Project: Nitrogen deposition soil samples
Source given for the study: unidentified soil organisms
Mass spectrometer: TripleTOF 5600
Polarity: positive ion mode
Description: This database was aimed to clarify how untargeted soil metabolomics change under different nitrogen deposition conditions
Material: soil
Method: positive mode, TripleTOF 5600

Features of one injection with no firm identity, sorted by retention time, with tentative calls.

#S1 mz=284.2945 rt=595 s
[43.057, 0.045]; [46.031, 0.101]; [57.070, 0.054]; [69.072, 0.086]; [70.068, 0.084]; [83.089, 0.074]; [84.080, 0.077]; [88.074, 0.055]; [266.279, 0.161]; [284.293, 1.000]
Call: Ion C18H38NO+, likely [M+H]+ of C18H37NO; structure open.

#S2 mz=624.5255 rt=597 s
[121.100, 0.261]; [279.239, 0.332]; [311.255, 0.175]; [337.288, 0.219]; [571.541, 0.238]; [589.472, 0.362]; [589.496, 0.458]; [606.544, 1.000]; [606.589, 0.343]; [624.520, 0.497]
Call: Best ion formula, uncertain: C37H70NO6+. A better scan would help confirm this.

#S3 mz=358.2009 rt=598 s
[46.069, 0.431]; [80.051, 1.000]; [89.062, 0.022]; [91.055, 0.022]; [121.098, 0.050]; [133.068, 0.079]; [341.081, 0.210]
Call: Best ion formula, uncertain: C21H28NO4+.
Ranked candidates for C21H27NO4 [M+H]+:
11% CCCC(CC(=O)CC(=O)CCc1ccc(O)c(OC)c1)c1cc[nH]c1
89% none of these

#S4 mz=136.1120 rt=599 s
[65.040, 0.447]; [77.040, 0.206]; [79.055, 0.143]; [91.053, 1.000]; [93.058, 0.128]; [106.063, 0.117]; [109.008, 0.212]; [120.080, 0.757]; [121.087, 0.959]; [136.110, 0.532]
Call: Losses from the precursor: C2H7N to 91.053. Small ions: 79.055 C6H7+, 65.040 C5H5+.

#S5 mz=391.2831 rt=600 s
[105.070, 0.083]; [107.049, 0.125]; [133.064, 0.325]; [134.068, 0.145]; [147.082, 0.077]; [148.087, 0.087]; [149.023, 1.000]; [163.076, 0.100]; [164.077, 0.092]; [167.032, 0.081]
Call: Best ion formula, uncertain: C22H40NaO4+.

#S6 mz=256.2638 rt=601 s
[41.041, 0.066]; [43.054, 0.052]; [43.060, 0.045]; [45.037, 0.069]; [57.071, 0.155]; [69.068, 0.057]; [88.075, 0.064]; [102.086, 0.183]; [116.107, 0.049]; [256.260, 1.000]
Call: Small ions: 88.075 C4H10NO+, 57.071 C4H9+, 43.054 C3H7+.

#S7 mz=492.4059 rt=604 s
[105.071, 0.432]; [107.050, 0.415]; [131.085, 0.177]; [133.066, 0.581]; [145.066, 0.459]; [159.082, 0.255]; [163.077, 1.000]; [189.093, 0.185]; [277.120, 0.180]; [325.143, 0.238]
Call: Candidate ion formulas, none certain: C30H54NO4+, score 0.77. Top candidate: [M+H]+ of C30H53NO4. Small ions: 105.071 C8H9+.

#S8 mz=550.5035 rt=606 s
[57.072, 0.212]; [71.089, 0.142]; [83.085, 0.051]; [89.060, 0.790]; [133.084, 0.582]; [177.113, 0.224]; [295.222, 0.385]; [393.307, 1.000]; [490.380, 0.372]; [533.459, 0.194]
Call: Best ion formula, uncertain: C31H68NO6+. A better scan would help confirm this.

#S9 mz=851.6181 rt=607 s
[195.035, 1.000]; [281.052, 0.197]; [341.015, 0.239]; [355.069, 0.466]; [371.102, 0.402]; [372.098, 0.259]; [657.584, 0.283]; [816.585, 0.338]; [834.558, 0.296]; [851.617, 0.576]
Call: Losses from the precursor: H2O + NH3 to 816.585.

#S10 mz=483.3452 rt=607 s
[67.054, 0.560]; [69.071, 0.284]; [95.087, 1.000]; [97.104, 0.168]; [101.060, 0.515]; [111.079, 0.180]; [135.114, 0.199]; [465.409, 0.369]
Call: Best ion formula, uncertain: C29H48NaO4+. This ion alone may not settle the call.

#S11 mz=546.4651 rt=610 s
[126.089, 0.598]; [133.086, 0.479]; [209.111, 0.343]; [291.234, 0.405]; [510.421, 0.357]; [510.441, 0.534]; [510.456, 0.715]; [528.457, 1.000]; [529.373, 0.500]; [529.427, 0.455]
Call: Losses from the precursor: H2O to 528.457, 2 H2O to 510.441.

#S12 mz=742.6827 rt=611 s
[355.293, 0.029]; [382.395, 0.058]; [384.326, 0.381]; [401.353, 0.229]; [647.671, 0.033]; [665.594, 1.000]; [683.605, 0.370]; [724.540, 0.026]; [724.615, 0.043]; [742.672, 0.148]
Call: Candidate ion formulas, none certain: C47H88N3O3+, score 0.39. Losses from the precursor: C3H9N to 683.605.

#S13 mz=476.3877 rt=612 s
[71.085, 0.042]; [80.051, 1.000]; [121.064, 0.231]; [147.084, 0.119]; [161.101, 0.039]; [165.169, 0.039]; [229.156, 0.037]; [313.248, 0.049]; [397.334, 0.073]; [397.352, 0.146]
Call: Best ion formula, uncertain: C31H51NNaO+. This ion alone may not settle the call.

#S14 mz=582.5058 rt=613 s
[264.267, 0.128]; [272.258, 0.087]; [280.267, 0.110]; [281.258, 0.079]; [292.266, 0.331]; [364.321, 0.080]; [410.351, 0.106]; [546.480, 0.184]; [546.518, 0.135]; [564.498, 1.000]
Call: Tentatively the lipid Cer 35:2;O4 (C35H67NO5, [M+H]+). A better scan would help confirm this.

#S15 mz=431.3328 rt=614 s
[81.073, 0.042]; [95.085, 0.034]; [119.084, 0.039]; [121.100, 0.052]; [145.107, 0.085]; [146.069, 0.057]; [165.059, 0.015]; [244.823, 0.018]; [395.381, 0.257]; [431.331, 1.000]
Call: Composition C29H44NaO+; not identified further. This ion alone may not settle the call.
